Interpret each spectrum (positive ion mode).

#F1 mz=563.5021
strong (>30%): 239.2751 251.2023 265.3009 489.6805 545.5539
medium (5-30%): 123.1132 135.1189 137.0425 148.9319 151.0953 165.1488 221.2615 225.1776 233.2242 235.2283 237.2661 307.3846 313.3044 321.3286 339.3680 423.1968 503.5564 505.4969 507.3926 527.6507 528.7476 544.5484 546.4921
Composition C36H67O4+; not identified further. This scan alone may not settle the call. Some main peaks are unassigned, so the spectrum may be mixed. RT = 2746 s

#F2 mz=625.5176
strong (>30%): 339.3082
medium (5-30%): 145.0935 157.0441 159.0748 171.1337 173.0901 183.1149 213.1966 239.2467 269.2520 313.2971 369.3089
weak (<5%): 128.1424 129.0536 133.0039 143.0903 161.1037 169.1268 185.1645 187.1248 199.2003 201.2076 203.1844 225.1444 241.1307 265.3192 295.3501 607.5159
Composition C41H69O4+; not identified further. This scan alone may not settle the call. Some main peaks are unassigned, so the spectrum may be mixed. RT = 2686 s

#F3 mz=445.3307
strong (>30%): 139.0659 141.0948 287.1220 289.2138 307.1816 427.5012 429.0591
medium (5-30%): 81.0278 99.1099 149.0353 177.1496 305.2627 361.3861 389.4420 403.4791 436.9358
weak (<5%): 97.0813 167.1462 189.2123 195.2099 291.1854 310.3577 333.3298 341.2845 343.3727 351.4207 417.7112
Tentative composition C28H45O4+. This scan alone may not settle the call. Some main peaks are unassigned, so the spectrum may be mixed. RT = 2664 s

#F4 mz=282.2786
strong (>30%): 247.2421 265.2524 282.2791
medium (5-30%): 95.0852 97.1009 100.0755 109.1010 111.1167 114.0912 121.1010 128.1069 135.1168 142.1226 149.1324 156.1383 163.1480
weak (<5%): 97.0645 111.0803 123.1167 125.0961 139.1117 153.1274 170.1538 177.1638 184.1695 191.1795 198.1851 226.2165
Tentatively the lipid FA 18:1 amide (C18H35NO, [M+H]+). RT = 2710 s.
Assigned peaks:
- 95.0852 C7H11+
- 97.0645 C6H9O+
- 97.1009 C7H13+
- 100.0755 C5H10NO+
- 109.1010 C8H13+
- 111.0803 C7H11O+
- 111.1167 C8H15+
- 114.0912 C6H12NO+
- 121.1010 C9H13+
- 123.1167 C9H15+
- 125.0961 C8H13O+
- 128.1069 C7H14NO+
- 135.1168 C10H15+
- 139.1117 C9H15O+
- 142.1226 C8H16NO+
- 149.1324 C11H17+
- 153.1274 C10H17O+
- 156.1383 C9H18NO+
- 170.1538 C10H20NO+
- 184.1695 C11H22NO+ (loss of C7H14)
- 198.1851 C12H24NO+ (loss of C6H12)
- 226.2165 C14H28NO+ (loss of C4H8)
- 247.2421 C18H31+ (loss of H2O + NH3)
- 265.2524 C18H33O+ (loss of NH3)
- 282.2791 C18H36NO+ precursor

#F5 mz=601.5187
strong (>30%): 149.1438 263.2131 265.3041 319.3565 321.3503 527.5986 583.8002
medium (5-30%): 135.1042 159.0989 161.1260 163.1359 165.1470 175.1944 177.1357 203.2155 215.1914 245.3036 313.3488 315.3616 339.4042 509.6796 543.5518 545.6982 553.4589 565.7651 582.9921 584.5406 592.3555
Tentative composition C39H69O4+. This scan alone may not settle the call. Some main peaks are unassigned, so the spectrum may be mixed. RT = 2742 s

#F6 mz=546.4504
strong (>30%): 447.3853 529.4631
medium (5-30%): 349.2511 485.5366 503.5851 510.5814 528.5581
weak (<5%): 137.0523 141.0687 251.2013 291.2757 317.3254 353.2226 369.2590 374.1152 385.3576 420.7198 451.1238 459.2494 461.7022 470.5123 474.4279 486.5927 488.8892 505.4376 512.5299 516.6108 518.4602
Tentative composition C34H60NO4+. This scan alone may not settle the call. RT = 2706 s.
Assigned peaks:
- 447.3853 C32H49N+•

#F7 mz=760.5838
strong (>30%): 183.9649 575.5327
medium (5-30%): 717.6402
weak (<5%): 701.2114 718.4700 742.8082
Likely the lipid PC 34:1 (C42H82NO8P, [M+H]+). RT = 2689 s.
Assigned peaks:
- 183.9649 C2H3NO7P+

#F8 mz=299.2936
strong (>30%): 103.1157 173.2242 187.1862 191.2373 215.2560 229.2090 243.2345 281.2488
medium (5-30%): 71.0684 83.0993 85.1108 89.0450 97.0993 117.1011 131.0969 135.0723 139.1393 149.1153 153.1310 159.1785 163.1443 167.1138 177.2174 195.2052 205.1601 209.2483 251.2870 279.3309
Tentative composition C19H39O2+. Some main peaks are unassigned, so the spectrum may be mixed. RT = 2732 s

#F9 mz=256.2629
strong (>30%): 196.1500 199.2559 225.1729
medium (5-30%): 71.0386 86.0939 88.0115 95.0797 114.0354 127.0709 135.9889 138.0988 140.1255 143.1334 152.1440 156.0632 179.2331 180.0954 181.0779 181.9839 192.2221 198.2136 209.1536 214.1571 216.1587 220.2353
Tentative composition C16H34NO+. Some main peaks are unassigned, so the spectrum may be mixed. RT = 2741 s

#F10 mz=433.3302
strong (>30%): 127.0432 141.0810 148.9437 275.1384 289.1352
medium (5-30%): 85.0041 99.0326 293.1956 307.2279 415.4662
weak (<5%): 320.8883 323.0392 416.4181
Tentative composition C27H45O4+. This scan alone may not settle the call. Some main peaks are unassigned, so the spectrum may be mixed. RT = 2721 s

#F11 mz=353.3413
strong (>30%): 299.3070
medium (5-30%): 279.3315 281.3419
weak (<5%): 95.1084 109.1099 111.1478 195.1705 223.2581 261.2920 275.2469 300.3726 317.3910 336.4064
Tentative composition C23H45O2+. This scan alone may not settle the call. RT = 2738 s

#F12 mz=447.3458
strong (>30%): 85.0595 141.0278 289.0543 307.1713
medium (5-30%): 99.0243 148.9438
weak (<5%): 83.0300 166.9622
Composition C28H47O4+; not identified further. This scan alone may not settle the call. Some main peaks are unassigned, so the spectrum may be mixed. RT = 2727 s

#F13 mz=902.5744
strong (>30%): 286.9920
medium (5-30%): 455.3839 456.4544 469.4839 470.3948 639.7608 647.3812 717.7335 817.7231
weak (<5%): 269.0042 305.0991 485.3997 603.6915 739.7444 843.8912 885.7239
Tentative composition C47H85NO13P+. Another ion of the same compound would help confirm this. RT = 2687 s

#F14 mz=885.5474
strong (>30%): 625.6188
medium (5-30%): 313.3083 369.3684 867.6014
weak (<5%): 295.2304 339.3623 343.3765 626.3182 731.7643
Composition C47H82O13P+; not identified further. This scan alone may not settle the call. Some main peaks are unassigned, so the spectrum may be mixed. RT = 2697 s

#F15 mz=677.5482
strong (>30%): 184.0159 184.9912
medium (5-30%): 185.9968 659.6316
Likely inorganic or metal-containing ion. This scan alone may not settle the call. RT = 2673 s

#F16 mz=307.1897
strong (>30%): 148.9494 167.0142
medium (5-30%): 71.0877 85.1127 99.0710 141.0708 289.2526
Tentative composition C18H27O4+. Another ion of the same compound would help confirm this. Some main peaks are unassigned, so the spectrum may be mixed. RT = 2725 s

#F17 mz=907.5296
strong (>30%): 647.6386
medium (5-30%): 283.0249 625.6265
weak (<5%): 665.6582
Composition C47H81NaO13P+; not identified further. This scan alone may not settle the call. Some main peaks are unassigned, so the spectrum may be mixed. RT = 2696 s

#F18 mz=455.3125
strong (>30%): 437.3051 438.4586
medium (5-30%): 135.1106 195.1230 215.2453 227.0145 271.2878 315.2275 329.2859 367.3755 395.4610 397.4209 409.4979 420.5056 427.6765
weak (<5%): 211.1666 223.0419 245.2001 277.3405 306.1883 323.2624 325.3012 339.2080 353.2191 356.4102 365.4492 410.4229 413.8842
Tentative composition C27H44NaO4+. Another ion of the same compound would help confirm this. RT = 2700 s

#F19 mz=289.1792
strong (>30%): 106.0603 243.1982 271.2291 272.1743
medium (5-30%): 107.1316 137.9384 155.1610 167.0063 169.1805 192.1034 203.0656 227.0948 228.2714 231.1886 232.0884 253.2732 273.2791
Tentative composition C18H25O3+. This scan alone may not settle the call. Some main peaks are unassigned, so the spectrum may be mixed. RT = 2735 s

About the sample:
Organism: Homo sapiens
Mass spectrometer: LTQ Orbitrap Velos
Study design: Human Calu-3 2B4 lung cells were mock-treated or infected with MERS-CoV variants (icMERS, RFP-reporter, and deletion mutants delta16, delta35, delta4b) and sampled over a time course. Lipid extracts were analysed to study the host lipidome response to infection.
Sample metadata: time: 24 hours; method: lipidomics, positive mode; treatment: mock infection; material: Calu-3 2B4 cells
Study: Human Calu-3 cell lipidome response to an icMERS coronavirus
